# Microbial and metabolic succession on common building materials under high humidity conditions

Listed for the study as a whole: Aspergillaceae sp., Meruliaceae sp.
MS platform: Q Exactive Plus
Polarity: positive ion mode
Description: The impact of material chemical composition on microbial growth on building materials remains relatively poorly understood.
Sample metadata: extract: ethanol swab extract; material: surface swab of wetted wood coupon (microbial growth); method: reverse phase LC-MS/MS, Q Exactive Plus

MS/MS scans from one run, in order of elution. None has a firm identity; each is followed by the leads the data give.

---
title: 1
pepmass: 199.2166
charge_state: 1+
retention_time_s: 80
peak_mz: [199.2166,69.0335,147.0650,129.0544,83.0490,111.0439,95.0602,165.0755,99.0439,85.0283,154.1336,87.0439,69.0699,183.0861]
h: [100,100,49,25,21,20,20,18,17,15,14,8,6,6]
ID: Ion formula probably C12H27N2+. Some main peaks are unassigned, so the spectrum may be mixed.

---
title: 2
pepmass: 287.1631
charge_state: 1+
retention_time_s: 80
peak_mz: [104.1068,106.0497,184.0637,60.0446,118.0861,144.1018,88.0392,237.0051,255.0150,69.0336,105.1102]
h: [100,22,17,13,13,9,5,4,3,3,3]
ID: Small ions: 104.1068 C5H14NO+, 60.0446 C2H6NO+. Possible markers: 104.1068 (choline). Formula: undetermined. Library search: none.

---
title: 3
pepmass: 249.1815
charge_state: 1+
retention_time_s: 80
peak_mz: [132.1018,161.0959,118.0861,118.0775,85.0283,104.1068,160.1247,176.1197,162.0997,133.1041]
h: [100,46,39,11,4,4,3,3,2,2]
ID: Small ions: 132.1018 C6H14NO2+, 118.0861 C5H12NO2+. Formula: undetermined. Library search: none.

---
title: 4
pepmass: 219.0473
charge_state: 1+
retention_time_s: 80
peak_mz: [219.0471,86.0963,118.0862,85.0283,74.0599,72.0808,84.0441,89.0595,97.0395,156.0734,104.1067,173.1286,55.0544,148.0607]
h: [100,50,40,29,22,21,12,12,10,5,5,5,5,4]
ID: Small ions: 97.0395 C4H5N2O+, 89.0595 C4H9O2+, 84.0441 C4H6NO+, 55.0544 C4H7+. Possible markers: 89.0595 (polyethylene glycol unit), 84.0441 (glutamate or glutamine fragment). Formula: undetermined. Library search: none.

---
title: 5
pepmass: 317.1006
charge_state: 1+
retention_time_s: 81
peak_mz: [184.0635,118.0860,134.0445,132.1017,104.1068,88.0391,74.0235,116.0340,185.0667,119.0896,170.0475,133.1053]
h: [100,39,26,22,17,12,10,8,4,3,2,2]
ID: Small ions: 132.1017 C6H14NO2+, 118.0860 C5H12NO2+, 116.0340 C4H6NO3+, 104.1068 C5H14NO+, 88.0391 C3H6NO2+, 74.0235 C2H4NO2+. Possible markers: 104.1068 (choline). Candidate ion formulas, none certain: C12H18ClN4O4+ 0.11. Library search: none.

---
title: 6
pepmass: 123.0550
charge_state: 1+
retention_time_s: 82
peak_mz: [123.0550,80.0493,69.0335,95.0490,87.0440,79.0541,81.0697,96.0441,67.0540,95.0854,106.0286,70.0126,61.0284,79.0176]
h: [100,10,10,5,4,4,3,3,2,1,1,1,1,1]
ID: Likely Nicotinamide, NC(=O)c1cccnc1 (C6H6N2O, [M+H]+). Likely class: Pyridines and derivatives. (p = 0.71).
Annotated peaks: m/z 67.0540 C5H7+; m/z 69.0335 C4H5O+; m/z 79.0176 C5H3O+; m/z 80.0493 C5H6N+; m/z 96.0441 C5H6NO+; m/z 106.0286 C6H4NO+; m/z 123.0550 C6H7N2O+ (precursor)
Chance of each structure for C6H6N2O [M+H]+: 0.71 Nicotinamide, NC(=O)c1cccnc1; 0.17 Isonicotinamide, NC(=O)c1ccncc1; 0.12 none of these

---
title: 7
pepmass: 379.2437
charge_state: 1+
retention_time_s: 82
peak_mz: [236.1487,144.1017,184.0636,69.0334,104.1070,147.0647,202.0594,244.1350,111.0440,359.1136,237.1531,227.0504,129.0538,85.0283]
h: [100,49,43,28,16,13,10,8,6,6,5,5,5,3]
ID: Small ions: 144.1017 C7H14NO2+, 111.0440 C6H7O2+, 104.1070 C5H14NO+, 69.0334 C4H5O+. Possible markers: 104.1070 (choline). Formula: undetermined. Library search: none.

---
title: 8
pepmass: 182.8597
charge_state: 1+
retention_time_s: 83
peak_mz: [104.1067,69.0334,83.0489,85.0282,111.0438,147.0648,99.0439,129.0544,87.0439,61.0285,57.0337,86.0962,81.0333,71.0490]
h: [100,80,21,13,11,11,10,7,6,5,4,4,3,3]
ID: Formula: undetermined. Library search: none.

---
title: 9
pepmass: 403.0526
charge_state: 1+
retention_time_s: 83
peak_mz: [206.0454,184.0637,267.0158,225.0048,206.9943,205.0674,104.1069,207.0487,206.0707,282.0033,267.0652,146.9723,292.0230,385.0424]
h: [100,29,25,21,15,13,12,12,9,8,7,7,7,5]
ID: Small ions: 104.1069 C5H14NO+. Formula: undetermined. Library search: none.

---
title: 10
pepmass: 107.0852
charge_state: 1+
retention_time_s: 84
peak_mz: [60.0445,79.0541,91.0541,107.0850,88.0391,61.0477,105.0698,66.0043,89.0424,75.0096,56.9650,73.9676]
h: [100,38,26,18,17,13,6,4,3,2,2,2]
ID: Composition C8H11+; not identified further. Some main peaks are unassigned, so the spectrum may be mixed.

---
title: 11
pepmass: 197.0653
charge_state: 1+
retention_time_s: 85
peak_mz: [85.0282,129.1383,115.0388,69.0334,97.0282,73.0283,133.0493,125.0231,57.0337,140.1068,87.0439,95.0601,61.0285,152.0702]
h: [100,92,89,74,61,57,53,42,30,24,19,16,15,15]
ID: Likely Gluconic acid, O=C(O)C(O)C(O)C(O)C(O)CO or a close isomer (C6H12O7, [M+H]+). Likely class: Organooxygen compounds. (p = 0.80).
Annotated peaks: m/z 57.0337 C3H5O+; m/z 61.0285 C2H5O2+; m/z 69.0334 C4H5O+; m/z 73.0283 C3H5O2+; m/z 85.0282 C4H5O2+; m/z 87.0439 C4H7O2+; m/z 97.0282 C5H5O2+; m/z 115.0388 C5H7O3+; m/z 125.0231 C6H5O3+; m/z 133.0493 C5H9O4+
Chance of each structure for C6H12O7 [M+H]+: 0.80 Gluconic acid, O=C(O)C(O)C(O)C(O)C(O)CO; 0.20 none of these

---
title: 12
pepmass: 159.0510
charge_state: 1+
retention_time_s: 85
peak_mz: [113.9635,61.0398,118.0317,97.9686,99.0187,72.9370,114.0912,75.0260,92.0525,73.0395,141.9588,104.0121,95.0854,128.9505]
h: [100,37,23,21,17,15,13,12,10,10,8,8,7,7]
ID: Ion formula probably C4H7N4O3+. Some main peaks are unassigned, so the spectrum may be mixed.

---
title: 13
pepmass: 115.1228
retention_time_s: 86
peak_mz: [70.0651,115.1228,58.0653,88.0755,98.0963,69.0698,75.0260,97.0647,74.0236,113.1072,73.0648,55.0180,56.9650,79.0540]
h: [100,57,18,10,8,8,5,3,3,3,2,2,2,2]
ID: Ion C6H15N2+, likely [M+H]+ of C6H14N2; structure open. (p = 0.85).
Annotated peaks: m/z 58.0653 C3H8N+; m/z 69.0698 C5H9+; m/z 70.0651 C4H8N+; m/z 98.0963 C6H12N+; m/z 115.1228 C6H15N2+ (precursor)
Chance of each structure for C6H14N2 [M+H]+: 0.06 2,5-dimethylpiperazine, CC1CNC(C)CN1; 0.04 1,5-Diazacyclooctane, C1CNCCCNC1; 0.90 none of these

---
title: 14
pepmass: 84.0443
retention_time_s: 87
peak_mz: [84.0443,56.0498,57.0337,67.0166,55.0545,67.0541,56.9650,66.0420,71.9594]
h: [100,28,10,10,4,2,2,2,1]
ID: Ion C4H6NO+, likely [M+H]+ of C4H5NO; structure open. (p = 0.72).
Annotated peaks: m/z 56.0498 C3H6N+; m/z 57.0337 C3H5O+; m/z 84.0443 C4H6NO+ (precursor)

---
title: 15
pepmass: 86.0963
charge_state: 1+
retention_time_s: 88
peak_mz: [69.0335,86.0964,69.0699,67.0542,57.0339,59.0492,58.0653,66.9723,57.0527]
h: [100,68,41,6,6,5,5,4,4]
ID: Composition C5H12N+; not identified further. A better scan would help confirm this.

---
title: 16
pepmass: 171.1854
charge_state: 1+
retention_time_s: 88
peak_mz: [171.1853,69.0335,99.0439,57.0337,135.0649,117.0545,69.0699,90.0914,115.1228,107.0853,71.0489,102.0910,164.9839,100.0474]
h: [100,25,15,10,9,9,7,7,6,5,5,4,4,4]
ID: Ion formula probably C10H23N2+. This ion alone may not settle the call.

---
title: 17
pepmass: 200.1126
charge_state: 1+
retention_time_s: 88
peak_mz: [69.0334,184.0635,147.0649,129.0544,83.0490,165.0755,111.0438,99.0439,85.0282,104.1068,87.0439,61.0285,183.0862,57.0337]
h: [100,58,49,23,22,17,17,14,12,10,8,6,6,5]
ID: Tentatively Mannitol, OCC(O)C(O)C(O)C(O)CO or a related isomer (C6H14O6, [M+NH4]+). Likely class: Organooxygen compounds. (p = 0.65).
Annotated peaks: m/z 57.0337 C3H5O+; m/z 61.0285 C2H5O2+; m/z 69.0334 C4H5O+; m/z 83.0490 C5H7O+; m/z 85.0282 C4H5O2+; m/z 87.0439 C4H7O2+; m/z 99.0439 C5H7O2+; m/z 111.0438 C6H7O2+; m/z 129.0544 C6H9O3+; m/z 147.0649 C6H11O4+; m/z 165.0755 C6H13O5+; m/z 183.0862 C6H15O6+
Chance of each structure for C6H14O6 [M+NH4]+: 0.65 Mannitol, OCC(O)C(O)C(O)C(O)CO; 0.07 hexane-1,1,2,3,4,6-hexol, OCCC(O)C(O)C(O)C(O)O; 0.04 3-[(1S)-1,2-dihydroxyethoxy]butane-1,2,4-triol, OCC(O)OC(CO)C(O)CO; 0.03 hexane-1,1,2,4,5,6-hexol, OCC(O)C(O)CC(O)C(O)O; 0.03 OCC(O)C(O)C(O)CC(O)O (in silico); 0.18 none of these

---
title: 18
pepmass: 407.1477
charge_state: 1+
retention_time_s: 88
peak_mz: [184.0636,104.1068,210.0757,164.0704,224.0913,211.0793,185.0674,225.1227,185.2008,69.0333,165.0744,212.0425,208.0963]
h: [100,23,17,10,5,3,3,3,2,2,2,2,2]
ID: Small ions: 104.1068 C5H14NO+. Possible markers: 104.1068 (choline). Candidate ion formulas, none certain: C16H27N2O8S+ 0.27. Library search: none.

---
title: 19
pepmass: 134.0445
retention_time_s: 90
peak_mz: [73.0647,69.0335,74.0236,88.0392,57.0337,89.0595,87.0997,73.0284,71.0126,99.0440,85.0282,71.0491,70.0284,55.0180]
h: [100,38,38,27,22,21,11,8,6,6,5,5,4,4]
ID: Likely Aspartic acid, NC(CC(=O)O)C(=O)O (C4H7NO4, [M+H]+).

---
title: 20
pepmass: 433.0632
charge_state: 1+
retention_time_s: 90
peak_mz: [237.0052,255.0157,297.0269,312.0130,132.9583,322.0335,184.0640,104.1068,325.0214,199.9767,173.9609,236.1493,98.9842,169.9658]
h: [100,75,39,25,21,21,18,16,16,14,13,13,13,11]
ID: Small ions: 104.1068 C5H14NO+. Possible markers: 104.1068 (choline). Formula: undetermined. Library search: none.

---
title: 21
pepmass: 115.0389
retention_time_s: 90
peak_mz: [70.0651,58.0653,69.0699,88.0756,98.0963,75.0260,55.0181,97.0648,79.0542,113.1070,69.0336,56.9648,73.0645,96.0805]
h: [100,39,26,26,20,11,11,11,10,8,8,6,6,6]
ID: Mass differences fit C2H4O2 to 55.0181. Small ions: 69.0336 C4H5O+, 55.0181 C3H3O+. Formula: undetermined. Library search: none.

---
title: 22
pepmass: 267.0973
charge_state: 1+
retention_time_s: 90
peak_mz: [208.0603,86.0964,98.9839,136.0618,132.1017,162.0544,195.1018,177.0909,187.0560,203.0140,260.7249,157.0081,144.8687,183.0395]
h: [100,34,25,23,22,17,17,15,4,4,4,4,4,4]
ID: Ion formula probably C12H15N2O5+. (p = 0.86).
Annotated peaks: m/z 162.0544 C9H8NO2+; m/z 177.0909 C11H13O2+; m/z 195.1018 C11H15O3+; m/z 208.0603 C10H10NO4+

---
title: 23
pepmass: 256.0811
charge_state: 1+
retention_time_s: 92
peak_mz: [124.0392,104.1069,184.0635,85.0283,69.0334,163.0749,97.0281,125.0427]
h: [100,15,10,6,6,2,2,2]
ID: Likely ribosylnicotinic acid, O=C([O-])c1ccc[n+](C2OC(CO)C(O)C2O)c1 (C11H14NO6, [M]+). Likely class: Organooxygen compounds. (p = 0.80).
Annotated peaks: m/z 69.0334 C4H5O+; m/z 85.0283 C4H5O2+; m/z 124.0392 C6H6NO2+ (piece *[n+]1cccc(C(=O)[O-])c1)
Chance of each structure for C11H13NO6 [M]+: 0.80 ribosylnicotinic acid, O=C([O-])c1ccc[n+](C2OC(CO)C(O)C2O)c1; 0.20 none of these

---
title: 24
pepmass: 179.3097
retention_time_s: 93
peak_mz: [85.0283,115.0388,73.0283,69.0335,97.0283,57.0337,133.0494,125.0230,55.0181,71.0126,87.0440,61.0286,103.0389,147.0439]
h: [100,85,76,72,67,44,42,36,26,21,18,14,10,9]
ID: Formula: undetermined. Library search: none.

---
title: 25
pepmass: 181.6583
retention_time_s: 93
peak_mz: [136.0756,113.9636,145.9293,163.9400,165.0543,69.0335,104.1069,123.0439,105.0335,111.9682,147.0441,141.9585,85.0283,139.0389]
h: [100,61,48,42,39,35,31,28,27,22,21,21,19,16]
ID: Formula: undetermined. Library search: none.

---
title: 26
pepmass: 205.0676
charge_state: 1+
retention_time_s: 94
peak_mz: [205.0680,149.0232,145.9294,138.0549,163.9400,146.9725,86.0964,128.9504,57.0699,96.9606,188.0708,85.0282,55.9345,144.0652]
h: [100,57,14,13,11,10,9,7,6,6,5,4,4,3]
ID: Small ions: 138.0549 C7H8NO2+. Formula: undetermined. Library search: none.

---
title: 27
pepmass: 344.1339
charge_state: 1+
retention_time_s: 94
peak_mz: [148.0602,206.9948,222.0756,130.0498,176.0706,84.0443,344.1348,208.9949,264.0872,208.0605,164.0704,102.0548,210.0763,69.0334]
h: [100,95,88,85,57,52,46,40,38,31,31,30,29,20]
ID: Ion C15H22NO8+, likely [M+H]+ of C15H21NO8; structure open. (p = 0.70).
Annotated peaks: m/z 69.0334 C4H5O+; m/z 84.0443 C4H6NO+; m/z 102.0548 C4H8NO2+; m/z 130.0498 C5H8NO3+; m/z 148.0602 C5H10NO4+; m/z 164.0704 C9H10NO2+; m/z 176.0706 C10H10NO2+; m/z 208.0605 C10H10NO4+; m/z 210.0763 C10H12NO4+; m/z 222.0756 C11H12NO4+; m/z 264.0872 C13H14NO5+; m/z 344.1348 C15H22NO8+ (precursor)

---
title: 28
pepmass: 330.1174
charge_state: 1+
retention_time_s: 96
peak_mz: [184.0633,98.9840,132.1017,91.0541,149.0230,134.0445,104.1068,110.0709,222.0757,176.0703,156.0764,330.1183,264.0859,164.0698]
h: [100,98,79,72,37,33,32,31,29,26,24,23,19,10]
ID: Ion C14H20NO8+, likely [M+H]+ of C14H19NO8; structure open. A better scan would help confirm this. (p = 0.80).
Annotated peaks: m/z 91.0541 C7H7+; m/z 104.1068 C5H14NO+; m/z 132.1017 C6H14NO2+; m/z 134.0445 C4H8NO4+; m/z 149.0230 C8H5O3+; m/z 164.0698 C9H10NO2+; m/z 176.0703 C10H10NO2+; m/z 222.0757 C11H12NO4+; m/z 264.0859 C13H14NO5+; m/z 330.1183 C14H20NO8+ (precursor)

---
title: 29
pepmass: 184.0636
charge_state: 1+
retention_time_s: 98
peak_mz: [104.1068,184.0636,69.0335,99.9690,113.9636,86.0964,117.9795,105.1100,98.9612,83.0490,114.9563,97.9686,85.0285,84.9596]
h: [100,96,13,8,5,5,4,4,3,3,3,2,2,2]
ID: Tentatively choline sulfate, C[N+](C)(C)CCOS(=O)(=O)[O-] (C5H13NO4S, [M+H]+). (p = 0.69).
Annotated peaks: m/z 69.0335 C4H5O+; m/z 86.0964 C5H12N+; m/z 104.1068 C5H14NO+; m/z 184.0636 C5H14NO4S+ (precursor)
Chance of each structure for C5H13NO4S [M+H]+: 0.69 choline sulfate, C[N+](C)(C)CCOS(=O)(=O)[O-]; 0.31 none of these
